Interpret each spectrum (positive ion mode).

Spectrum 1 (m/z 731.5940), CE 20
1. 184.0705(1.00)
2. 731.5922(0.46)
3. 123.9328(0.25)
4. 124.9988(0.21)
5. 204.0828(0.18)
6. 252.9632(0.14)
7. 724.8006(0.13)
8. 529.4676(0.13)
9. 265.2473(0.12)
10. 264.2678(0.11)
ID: Ion formula probably C41H84N2O6P+. This scan alone may not settle the call. Eluted at 13.8 min.
Peaks:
  184.0705 C5H15NO4P+
  264.2678 C18H34N+

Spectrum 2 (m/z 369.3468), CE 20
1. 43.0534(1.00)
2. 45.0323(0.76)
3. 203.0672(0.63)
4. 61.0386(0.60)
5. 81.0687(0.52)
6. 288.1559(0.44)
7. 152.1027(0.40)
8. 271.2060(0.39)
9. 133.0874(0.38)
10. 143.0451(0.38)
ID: By mass alone: 45.0323 C2H5O+, 43.0534 C3H7+. Eluted at 13.8 min.

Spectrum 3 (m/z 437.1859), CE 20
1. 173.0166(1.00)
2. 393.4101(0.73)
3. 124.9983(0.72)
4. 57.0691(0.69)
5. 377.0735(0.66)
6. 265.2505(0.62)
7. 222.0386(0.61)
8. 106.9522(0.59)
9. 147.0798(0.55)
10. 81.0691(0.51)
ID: By mass alone: 57.0691 C4H9+. Eluted at 13.8 min.

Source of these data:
Species: Homo sapiens
MS platform: Bruker TIMS tof MS
Study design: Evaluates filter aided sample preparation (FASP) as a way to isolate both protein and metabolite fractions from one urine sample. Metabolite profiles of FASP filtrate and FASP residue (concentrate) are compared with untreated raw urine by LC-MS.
Extract: FASP filtrate
Material: urine
This injection: factor: Metabolite peak Area; sample source: Urine; chromatography: Reversed phase; Bruker Intensity Solo 1.8 C18-2 (2.1 × 100 mm 1.8 μm 90 Å)
Data set: Evaluation of FASP protocol for a mass spectrometry based multiomics analysis of urine sample
